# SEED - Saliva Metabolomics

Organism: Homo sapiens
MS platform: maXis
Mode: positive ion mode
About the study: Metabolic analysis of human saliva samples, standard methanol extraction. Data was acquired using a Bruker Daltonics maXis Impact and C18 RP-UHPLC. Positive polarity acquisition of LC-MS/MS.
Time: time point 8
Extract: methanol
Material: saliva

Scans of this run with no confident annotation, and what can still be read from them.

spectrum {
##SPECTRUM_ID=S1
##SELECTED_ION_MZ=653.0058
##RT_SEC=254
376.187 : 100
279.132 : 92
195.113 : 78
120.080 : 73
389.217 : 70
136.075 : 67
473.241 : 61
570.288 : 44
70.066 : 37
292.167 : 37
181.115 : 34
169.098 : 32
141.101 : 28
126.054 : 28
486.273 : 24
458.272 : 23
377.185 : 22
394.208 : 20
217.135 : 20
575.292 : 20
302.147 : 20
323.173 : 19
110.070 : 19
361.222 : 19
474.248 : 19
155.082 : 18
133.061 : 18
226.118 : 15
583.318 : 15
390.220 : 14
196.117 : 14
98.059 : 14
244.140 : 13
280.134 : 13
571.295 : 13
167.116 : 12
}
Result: Fragments with one fitting formula: 70.066 C4H8N+. Formula: undetermined. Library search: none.

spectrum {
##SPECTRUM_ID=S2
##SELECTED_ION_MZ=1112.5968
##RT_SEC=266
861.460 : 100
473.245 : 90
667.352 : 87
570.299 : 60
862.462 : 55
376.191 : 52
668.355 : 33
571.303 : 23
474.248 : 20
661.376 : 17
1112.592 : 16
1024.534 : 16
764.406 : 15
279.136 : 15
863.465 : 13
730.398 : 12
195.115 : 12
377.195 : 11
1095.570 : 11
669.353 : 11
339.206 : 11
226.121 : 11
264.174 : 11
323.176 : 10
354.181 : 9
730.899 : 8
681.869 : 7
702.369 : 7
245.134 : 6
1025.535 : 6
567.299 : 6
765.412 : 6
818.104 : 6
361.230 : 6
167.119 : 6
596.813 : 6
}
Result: Mass differences fit NH3 to 1095.570. Formula: undetermined. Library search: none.

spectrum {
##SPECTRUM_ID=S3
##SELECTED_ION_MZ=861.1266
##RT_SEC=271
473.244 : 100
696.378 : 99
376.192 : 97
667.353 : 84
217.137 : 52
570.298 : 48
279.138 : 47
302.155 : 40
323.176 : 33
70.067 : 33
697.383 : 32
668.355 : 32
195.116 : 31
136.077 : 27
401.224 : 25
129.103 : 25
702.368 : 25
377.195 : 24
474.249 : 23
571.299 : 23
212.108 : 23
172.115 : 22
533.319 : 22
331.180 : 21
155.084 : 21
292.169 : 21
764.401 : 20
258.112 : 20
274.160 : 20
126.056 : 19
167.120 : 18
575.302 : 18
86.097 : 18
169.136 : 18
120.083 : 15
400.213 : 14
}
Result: Fragments with one fitting formula: 169.136 C9H17N2O+, 167.120 C9H15N2O+, 86.097 C5H12N+, 70.067 C4H8N+. Formula: undetermined. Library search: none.

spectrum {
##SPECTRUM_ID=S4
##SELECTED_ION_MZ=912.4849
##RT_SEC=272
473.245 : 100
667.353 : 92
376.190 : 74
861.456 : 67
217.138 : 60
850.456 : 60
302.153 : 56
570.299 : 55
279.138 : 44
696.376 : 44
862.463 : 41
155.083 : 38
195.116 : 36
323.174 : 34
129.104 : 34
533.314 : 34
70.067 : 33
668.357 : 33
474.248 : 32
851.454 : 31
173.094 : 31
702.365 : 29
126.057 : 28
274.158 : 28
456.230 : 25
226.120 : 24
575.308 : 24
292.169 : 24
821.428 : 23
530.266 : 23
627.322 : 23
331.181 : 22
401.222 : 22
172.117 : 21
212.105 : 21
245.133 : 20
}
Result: Mass differences fit C3H9NO2 to 821.428. Fragments with one fitting formula: 70.067 C4H8N+. Formula: undetermined. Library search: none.

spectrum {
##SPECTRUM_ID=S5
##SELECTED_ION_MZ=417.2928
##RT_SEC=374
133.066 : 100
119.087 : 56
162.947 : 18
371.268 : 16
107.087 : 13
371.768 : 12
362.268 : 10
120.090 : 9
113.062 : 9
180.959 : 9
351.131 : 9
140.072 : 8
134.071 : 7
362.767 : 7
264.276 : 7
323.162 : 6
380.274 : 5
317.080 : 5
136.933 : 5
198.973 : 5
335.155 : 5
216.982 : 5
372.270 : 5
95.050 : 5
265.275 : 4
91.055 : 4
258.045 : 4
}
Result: Fragments with one fitting formula: 113.062 C6H9O2+, 107.087 C8H11+. Formula: undetermined. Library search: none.

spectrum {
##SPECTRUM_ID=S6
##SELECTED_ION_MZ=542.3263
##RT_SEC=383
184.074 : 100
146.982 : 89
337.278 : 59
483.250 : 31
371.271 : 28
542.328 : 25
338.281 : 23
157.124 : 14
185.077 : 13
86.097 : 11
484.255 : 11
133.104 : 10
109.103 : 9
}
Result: Mass differences fit C3H9N to 483.250. Fragments: 483.250 C23H41NaO7P+, 146.982 C2H5NaO4P+. Ion formula probably C26H50NNaO7P+. Class: Glycerophospholipids.

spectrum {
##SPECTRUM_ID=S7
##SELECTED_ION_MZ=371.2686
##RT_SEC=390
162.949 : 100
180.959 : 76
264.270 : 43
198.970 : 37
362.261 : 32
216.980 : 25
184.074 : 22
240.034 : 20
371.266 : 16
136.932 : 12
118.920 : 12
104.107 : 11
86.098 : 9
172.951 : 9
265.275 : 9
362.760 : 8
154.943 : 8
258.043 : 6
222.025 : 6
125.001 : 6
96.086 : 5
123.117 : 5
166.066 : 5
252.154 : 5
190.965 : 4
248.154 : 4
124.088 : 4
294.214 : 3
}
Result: Fragments with one fitting formula: 104.107 C5H14NO+, 86.098 C5H12N+. Formula: undetermined. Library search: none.

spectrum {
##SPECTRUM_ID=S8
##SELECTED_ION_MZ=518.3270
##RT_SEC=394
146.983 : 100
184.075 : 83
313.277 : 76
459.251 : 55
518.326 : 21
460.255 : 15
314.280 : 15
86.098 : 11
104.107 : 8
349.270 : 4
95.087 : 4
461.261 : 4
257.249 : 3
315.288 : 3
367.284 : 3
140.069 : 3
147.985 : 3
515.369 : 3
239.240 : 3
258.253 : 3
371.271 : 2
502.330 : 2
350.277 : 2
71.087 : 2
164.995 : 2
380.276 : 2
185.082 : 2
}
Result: Mass differences fit C3H9N to 459.251. Fragments: 459.251 C21H41NaO7P+, 104.107 C5H14NO+, 86.098 C5H12N+. Likely the lipid LPC 16:0 (C24H50NO7P, [M+Na]+).
